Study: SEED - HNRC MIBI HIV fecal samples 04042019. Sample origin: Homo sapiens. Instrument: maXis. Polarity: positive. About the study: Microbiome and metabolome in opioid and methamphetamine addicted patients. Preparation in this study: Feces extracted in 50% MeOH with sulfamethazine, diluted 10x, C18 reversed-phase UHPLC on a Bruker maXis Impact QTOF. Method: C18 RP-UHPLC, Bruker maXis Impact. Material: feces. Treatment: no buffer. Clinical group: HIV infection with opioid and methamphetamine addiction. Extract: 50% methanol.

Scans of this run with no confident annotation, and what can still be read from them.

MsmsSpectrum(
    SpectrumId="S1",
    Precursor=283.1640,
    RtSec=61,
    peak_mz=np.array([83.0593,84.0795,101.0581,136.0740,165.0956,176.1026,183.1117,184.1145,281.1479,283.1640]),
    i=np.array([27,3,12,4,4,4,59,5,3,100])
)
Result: Ion formula probably C14H23N2O4+. Confidence 0.62.
Peaks:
- 83.0593 = C4H7N2+
- 84.0795 = C5H10N+
- 101.0581 = C5H9O2+
- 136.0740 = C8H10NO+
- 183.1117 = C9H15N2O2+
- 283.1640 = C14H23N2O4+ precursor
Structure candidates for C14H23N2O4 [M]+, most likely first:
- Cc1n(CCCCC(=O)O)cc[n+]1CCCCC(=O)O (in silico) (0.16)
- other (0.84)

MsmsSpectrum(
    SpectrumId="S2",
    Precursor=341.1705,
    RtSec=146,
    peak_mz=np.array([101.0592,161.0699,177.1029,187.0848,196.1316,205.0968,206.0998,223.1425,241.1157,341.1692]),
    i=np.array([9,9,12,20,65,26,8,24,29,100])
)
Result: C16H25N2O6+; most likely C16H24N2O6 as [M+H]+. No structure assigned. A better scan would help confirm this. Confidence 0.83.
Peaks:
- 101.0592 = C5H9O2+
- 161.0699 = C9H9N2O+
- 187.0848 = C11H11N2O+
- 196.1316 = C11H18NO2+
- 205.0968 = C11H13N2O2+
- 223.1425 = C12H19N2O2+
- 241.1157 = C11H17N2O4+
- 341.1692 = C16H25N2O6+ precursor

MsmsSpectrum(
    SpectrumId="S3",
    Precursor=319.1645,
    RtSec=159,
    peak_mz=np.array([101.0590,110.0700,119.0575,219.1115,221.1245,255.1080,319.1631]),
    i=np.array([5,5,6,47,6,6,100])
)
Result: Ion formula probably C17H23N2O4+. A better scan would help confirm this. Confidence 0.72.
Peaks:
- 101.0590 = C5H9O2+
- 219.1115 = C12H15N2O2+
- 221.1245 = C12H17N2O2+
- 255.1080 = C15H15N2O2+
- 319.1631 = C17H23N2O4+ precursor

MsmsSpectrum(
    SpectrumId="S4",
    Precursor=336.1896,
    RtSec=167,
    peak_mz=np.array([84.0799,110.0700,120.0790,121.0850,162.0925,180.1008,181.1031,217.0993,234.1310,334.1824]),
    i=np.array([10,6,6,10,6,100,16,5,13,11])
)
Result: [M+H]+ of C17H25N3O4; a weak lead is Ala-Val-Phe, CC(N)C(=O)NC(C(=O)NC(Cc1ccccc1)C(=O)O)C(C)C or something close to it. A better scan would help confirm this. Confidence 0.51.
Peaks:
- 84.0799 = C5H10N+
- 110.0700 = C5H8N3+
- 120.0790 = C8H10N+
- 121.0850 = C5H13O3+
Structure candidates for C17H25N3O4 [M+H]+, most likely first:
- Gly-Leu-Phe, CC(C)CC(NC(=O)CN)C(=O)NC(Cc1ccccc1)C(=O)O (0.12)
- Ala-Val-Phe, CC(N)C(=O)NC(C(=O)NC(Cc1ccccc1)C(=O)O)C(C)C (0.05)
- Val-Ala-Phe, CC(NC(=O)C(N)C(C)C)C(=O)NC(Cc1ccccc1)C(=O)O (0.05)
- Leu-Gly-Phe, CC(C)CC(N)C(=O)NCC(=O)NC(Cc1ccccc1)C(=O)O (0.03)
- other (0.75)

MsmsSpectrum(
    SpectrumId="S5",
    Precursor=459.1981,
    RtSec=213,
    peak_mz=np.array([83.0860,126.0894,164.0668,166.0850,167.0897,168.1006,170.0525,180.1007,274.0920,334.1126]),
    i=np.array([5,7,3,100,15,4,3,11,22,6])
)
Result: Not annotated.

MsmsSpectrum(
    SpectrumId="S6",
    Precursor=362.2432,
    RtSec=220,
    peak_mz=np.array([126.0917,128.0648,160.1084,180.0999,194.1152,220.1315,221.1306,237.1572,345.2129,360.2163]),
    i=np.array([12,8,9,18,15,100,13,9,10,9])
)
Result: C20H32N3O3+; most likely C20H31N3O3 as [M+H]+. No structure assigned. A better scan would help confirm this. Confidence 0.72.
Peaks:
- 126.0917 = C7H12NO+
- 194.1152 = C11H16NO2+
- 220.1315 = C13H18NO2+
- 221.1306 = C17H17+
- 237.1572 = C13H21N2O2+
- 345.2129 = C20H29N2O3+

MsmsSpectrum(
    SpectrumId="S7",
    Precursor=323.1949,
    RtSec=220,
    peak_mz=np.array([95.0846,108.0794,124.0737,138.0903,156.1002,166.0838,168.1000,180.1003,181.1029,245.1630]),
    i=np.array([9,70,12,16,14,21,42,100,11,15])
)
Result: Ion formula probably C17H27N2O4+. Confidence 0.64.
Peaks:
- 95.0846 = C7H11+
- 108.0794 = C7H10N+
- 124.0737 = C7H10NO+
- 138.0903 = C8H12NO+
- 156.1002 = C8H14NO2+
- 166.0838 = C9H12NO2+
- 168.1000 = C9H14NO2+
- 245.1630 = C15H21N2O+

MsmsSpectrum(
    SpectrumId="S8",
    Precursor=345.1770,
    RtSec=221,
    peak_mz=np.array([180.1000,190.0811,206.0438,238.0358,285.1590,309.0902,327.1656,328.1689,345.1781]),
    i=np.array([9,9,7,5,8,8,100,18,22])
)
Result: Mass differences fit H2O to 327.1656. Ranked ion formulas (unconfirmed): C17H26N2NaO4+ (score 0.12, explains 69%).

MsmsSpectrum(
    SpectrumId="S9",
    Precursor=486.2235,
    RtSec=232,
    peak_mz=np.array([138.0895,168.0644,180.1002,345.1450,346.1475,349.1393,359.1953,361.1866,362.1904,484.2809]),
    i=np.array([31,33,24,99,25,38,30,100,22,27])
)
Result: Ranked ion formulas (unconfirmed): C23H37NO8P+ (score 0.17, explains 95%).

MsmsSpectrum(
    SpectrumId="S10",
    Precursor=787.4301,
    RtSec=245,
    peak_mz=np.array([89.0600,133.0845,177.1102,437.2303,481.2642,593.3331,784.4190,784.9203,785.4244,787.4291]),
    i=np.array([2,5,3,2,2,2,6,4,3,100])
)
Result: By mass alone: 89.0600 C4H9O2+.

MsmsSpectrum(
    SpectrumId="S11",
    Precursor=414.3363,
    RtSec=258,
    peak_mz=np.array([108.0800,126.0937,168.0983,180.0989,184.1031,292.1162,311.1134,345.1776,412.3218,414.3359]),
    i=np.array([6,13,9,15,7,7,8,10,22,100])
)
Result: By mass alone: 108.0800 C7H10N+.

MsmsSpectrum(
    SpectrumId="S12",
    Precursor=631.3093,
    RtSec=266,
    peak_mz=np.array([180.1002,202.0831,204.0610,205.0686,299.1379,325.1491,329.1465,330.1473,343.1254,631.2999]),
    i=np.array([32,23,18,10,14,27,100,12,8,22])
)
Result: C33H44N4NaO7+; most likely C33H44N4O7 as [M+Na]+. No structure assigned. Class: Tetrapyrroles and derivatives. This ion alone may not settle the call. Confidence 0.81.

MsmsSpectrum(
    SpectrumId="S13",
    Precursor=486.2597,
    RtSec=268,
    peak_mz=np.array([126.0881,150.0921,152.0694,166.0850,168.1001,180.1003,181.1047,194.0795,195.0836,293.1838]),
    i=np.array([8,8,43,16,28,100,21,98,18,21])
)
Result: C26H36N3O6+; most likely C26H35N3O6 as [M+H]+. No structure assigned. Confidence 0.79.
Peaks:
- 152.0694 = C8H10NO2+
- 166.0850 = C9H12NO2+
- 168.1001 = C9H14NO2+
- 194.0795 = C10H12NO3+
- 293.1838 = C16H25N2O3+
Structure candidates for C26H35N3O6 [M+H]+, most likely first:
- CCC1C(=O)NC(Cc2[nH]c(Cc3[nH]c(C=O)c(C)c3CCC(=O)O)c(CCC(=O)O)c2C)C1C (in silico) (0.12)
- other (0.88)

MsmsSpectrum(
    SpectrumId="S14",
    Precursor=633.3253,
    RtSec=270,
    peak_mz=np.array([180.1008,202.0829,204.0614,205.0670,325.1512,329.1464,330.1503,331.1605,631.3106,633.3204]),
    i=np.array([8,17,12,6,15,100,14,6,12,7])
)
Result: Ion formula probably C33H46N4NaO7+. This ion alone may not settle the call. Confidence 0.69.

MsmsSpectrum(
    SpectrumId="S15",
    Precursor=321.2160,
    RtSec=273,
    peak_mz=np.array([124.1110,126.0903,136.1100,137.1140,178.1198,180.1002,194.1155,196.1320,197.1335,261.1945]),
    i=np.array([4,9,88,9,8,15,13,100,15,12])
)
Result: Ion formula probably C18H29N2O3+. Confidence 0.81.
Peaks:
- 124.1110 = C8H14N+
- 126.0903 = C7H12NO+
- 136.1100 = C9H14N+
- 178.1198 = C11H16NO+
- 194.1155 = C11H16NO2+
- 196.1320 = C11H18NO2+
- 261.1945 = C16H25N2O+

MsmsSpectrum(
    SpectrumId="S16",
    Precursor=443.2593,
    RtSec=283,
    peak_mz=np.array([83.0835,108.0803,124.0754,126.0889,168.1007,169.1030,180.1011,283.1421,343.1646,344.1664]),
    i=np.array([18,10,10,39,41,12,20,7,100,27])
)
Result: By mass alone: 108.0803 C7H10N+, 83.0835 C6H11+.

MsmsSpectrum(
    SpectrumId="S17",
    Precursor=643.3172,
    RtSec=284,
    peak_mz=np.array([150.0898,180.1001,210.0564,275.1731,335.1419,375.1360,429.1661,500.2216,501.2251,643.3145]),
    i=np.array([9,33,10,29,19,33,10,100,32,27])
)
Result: Ion formula probably C33H47N4O7S+. A better scan would help confirm this. Confidence 0.56.
Peaks:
- 150.0898 = C9H12NO+
- 210.0564 = C10H12NO2S+
- 275.1731 = C16H23N2O2+
- 643.3145 = C33H47N4O7S+ precursor

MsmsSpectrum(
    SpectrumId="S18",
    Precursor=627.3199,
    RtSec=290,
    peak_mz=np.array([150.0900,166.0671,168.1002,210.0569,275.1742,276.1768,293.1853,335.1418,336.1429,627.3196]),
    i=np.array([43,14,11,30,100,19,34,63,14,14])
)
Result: C33H47N4O6S+; most likely C33H46N4O6S as [M+H]+. No structure assigned. A better scan would help confirm this. Confidence 0.75.
Peaks:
- 150.0900 = C9H12NO+
- 166.0671 = C9H12NS+
- 168.1002 = C9H14NO2+
- 210.0569 = C10H12NO2S+
- 627.3196 = C33H47N4O6S+ precursor

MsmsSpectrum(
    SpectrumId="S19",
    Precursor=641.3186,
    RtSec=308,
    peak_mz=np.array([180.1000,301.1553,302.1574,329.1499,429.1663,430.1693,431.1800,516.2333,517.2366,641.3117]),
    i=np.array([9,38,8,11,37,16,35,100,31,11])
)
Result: Ranked ion formulas (unconfirmed): C30H49N4O9S+ (score 0.09, explains 100%).

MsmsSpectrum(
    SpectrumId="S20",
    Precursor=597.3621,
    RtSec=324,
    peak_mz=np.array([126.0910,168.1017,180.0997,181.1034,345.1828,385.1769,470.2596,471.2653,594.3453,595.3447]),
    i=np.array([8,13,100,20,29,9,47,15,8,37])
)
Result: [M+H]+ of C33H48N4O6; a weak lead is Stercobilinogen, CCC1C(=O)NC(Cc2[nH]c(Cc3[nH]c(CC4NC(=O)C(C)C4CC)c(C)c3CCC(=O)O)c(CCC(=O)O)c2C)C1C or something close to it. Class: Tetrapyrroles and derivatives. Confidence 0.52.
Peaks:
- 126.0910 = C7H12NO+
- 168.1017 = C9H14NO2+
- 345.1828 = C24H25O2+
- 470.2596 = C26H36N3O5+
Structure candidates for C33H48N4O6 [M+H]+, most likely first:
- Stercobilinogen, CCC1C(=O)NC(Cc2[nH]c(Cc3[nH]c(CC4NC(=O)C(C)C4CC)c(C)c3CCC(=O)O)c(CCC(=O)O)c2C)C1C (0.41)
- other (0.59)

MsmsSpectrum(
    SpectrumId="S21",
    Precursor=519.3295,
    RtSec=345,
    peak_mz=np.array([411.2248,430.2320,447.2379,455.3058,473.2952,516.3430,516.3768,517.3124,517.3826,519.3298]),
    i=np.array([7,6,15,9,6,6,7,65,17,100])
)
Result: Ion formula probably C28H48NaO7+. A better scan would help confirm this.

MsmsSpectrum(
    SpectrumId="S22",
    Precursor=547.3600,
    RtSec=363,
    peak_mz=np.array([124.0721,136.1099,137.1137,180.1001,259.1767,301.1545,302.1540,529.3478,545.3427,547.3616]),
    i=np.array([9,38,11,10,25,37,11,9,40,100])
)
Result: Mass differences fit H2O to 529.3478.

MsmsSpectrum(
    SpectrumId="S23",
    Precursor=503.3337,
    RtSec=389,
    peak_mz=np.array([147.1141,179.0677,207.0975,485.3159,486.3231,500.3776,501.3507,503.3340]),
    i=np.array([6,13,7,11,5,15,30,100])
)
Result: Ion formula probably C28H48NaO6+. A better scan would help confirm this.

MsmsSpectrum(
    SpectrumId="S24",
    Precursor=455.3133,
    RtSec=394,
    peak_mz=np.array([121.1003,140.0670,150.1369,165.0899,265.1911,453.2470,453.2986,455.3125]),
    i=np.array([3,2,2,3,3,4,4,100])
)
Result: Composition C27H44NaO4+; not identified further. This ion alone may not settle the call. Confidence 0.98.
Peaks:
- 121.1003 = C9H13+
- 165.0899 = C10H13O2+
- 455.3125 = C27H44NaO4+ precursor

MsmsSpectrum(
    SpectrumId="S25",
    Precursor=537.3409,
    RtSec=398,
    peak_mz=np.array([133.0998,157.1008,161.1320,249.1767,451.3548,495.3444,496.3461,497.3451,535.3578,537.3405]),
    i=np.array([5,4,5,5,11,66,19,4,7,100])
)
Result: Composition C28H50NaO8+; not identified further. This ion alone may not settle the call.

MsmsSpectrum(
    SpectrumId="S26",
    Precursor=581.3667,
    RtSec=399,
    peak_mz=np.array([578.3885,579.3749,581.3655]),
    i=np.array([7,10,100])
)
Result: Composition C30H54NaO9+; not identified further. This ion alone may not settle the call.

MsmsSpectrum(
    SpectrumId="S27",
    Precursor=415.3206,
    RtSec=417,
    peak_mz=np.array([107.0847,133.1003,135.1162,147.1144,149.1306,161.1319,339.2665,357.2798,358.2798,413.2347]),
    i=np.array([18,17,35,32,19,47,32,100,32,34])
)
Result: Composition C27H43O3+; not identified further. Class: Steroids and steroid derivatives. Confidence 1.00.
Peaks:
- 107.0847 = C8H11+
- 133.1003 = C10H13+
- 135.1162 = C10H15+
- 147.1144 = C11H15+
- 149.1306 = C11H17+
- 161.1319 = C12H17+
- 339.2665 = C24H35O+

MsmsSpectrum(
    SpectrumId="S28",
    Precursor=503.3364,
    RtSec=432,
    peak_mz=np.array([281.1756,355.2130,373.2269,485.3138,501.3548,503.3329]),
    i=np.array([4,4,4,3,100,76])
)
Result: Ion formula probably C28H48NaO6+. A better scan would help confirm this.

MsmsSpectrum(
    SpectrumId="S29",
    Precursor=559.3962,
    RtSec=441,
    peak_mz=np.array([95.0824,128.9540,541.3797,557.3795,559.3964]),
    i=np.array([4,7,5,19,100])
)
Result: Ion formula probably C32H56NaO6+. A better scan would help confirm this.

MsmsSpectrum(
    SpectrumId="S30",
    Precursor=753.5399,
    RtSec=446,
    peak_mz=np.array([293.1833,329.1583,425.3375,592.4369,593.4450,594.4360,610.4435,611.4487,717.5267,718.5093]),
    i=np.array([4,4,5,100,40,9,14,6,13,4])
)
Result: Ranked ion formulas (unconfirmed): C43H78O8P+ (score 0.38, explains 90%).

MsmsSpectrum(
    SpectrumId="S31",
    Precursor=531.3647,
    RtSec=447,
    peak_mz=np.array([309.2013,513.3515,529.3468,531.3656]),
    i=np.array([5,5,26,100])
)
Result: Ion formula probably C30H52NaO6+. A better scan would help confirm this.

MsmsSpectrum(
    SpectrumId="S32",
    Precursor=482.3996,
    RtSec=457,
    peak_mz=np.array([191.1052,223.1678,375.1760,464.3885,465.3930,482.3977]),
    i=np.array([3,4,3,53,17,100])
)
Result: Mass differences fit H2O to 464.3885. Ranked ion formulas (unconfirmed): C32H52NO2+ (score 0.87, explains 89%). If right, neutral C32H51NO2, [M+H]+. If C32H52NO2+: main product ions: 464.3885 C32H50NO+, 223.1678 C14H23O2+, 191.1052 C12H15O2+.

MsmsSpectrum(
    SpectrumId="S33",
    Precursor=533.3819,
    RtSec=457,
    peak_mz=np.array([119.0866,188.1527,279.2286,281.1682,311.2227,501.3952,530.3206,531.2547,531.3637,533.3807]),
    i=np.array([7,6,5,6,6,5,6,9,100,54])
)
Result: Ion formula probably C30H54NaO6+. A better scan would help confirm this.

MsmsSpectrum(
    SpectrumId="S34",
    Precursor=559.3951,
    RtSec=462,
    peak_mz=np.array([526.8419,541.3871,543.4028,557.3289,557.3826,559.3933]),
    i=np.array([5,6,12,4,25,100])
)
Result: Ranked ion formulas (unconfirmed): C34H55O6+ (score 0.75, explains 72%).
